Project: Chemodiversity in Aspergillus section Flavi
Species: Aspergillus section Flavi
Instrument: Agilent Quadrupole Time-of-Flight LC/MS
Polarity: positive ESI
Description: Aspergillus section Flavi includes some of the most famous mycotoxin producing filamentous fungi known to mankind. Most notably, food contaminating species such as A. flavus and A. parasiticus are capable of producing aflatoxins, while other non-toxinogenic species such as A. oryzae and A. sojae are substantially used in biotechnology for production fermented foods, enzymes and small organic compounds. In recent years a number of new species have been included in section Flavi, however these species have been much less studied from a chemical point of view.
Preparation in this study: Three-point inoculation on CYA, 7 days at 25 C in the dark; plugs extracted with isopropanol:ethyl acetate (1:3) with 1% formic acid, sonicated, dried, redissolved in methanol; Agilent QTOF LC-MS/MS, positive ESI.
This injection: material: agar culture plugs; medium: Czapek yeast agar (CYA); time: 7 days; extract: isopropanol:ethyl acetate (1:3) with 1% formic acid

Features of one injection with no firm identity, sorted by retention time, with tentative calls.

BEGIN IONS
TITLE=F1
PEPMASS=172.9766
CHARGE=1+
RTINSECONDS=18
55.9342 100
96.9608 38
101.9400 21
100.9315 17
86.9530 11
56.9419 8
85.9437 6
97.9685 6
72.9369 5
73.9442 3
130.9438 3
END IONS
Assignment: Likely inorganic or metal-containing ion. (p = 0.80)

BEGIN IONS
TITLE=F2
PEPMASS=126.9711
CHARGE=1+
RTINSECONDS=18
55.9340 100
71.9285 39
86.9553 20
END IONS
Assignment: Likely inorganic or metal-containing ion. (p = 0.80)

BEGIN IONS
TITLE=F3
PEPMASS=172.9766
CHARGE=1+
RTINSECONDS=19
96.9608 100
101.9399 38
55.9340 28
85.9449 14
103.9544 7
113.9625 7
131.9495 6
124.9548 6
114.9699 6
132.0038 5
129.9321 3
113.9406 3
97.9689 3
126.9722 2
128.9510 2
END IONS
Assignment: Likely inorganic or metal-containing ion. (p = 0.80)

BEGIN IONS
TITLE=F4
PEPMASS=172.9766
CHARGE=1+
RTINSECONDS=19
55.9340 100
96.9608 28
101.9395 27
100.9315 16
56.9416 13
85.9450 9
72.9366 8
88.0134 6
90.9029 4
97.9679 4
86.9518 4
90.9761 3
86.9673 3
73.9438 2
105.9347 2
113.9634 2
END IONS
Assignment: Likely inorganic or metal-containing ion. (p = 0.80)

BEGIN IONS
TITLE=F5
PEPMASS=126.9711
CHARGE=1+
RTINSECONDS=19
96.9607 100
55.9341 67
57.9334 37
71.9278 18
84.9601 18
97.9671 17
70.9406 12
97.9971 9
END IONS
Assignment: Likely inorganic or metal-containing ion. (p = 0.80)

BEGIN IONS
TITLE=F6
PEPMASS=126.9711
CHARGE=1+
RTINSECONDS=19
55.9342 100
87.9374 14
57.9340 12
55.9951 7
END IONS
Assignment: Likely inorganic or metal-containing ion. (p = 0.80)

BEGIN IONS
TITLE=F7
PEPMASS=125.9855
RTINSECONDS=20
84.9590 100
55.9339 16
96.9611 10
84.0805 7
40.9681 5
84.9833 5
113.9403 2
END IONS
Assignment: Likely inorganic or metal-containing ion. (p = 0.80)

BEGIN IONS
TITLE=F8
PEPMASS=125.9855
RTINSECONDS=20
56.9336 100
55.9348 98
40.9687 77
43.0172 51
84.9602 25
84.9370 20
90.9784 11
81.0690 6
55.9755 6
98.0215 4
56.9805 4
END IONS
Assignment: Likely inorganic or metal-containing ion. (p = 0.80)

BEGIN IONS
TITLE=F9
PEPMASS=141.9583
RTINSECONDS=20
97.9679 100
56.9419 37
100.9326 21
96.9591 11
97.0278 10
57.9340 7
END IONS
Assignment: Likely inorganic or metal-containing ion. (p = 0.80)

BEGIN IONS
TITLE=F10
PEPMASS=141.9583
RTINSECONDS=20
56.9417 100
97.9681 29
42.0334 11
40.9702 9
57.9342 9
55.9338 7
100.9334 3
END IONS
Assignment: Likely inorganic or metal-containing ion. (p = 0.80)

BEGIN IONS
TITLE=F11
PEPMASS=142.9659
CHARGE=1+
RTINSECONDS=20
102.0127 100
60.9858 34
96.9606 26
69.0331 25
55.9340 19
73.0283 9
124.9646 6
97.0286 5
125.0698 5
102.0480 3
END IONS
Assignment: Tentative composition C3H5Cl2O2+. Much of the strong signal is not assigned to this ion.

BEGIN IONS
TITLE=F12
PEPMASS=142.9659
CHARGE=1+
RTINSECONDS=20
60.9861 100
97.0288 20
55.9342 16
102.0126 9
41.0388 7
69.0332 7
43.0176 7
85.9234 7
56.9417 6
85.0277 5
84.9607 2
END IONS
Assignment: Tentative composition C3H5Cl2O2+. Much of the strong signal is not assigned to this ion.

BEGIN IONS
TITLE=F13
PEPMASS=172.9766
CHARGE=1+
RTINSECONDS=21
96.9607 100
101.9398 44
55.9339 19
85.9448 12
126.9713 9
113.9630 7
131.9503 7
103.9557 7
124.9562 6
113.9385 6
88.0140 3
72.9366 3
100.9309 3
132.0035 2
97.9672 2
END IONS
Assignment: Likely inorganic or metal-containing ion. (p = 0.80)

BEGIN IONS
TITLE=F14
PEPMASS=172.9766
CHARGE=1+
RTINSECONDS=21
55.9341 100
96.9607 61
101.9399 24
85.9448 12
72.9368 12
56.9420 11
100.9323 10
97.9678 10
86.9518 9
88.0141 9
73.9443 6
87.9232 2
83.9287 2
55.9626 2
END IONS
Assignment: Likely inorganic or metal-containing ion. (p = 0.80)

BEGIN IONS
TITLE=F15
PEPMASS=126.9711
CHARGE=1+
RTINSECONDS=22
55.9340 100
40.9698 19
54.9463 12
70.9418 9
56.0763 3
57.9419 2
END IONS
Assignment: Tentative composition C3H5Cl2O+. A better scan would help confirm this. Much of the strong signal is not assigned to this ion.

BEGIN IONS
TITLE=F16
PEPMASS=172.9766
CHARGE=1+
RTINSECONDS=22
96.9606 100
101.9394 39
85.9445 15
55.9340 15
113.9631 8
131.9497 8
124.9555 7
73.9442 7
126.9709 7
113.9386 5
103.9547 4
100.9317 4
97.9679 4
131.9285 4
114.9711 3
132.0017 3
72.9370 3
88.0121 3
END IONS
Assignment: Likely inorganic or metal-containing ion. (p = 0.80)
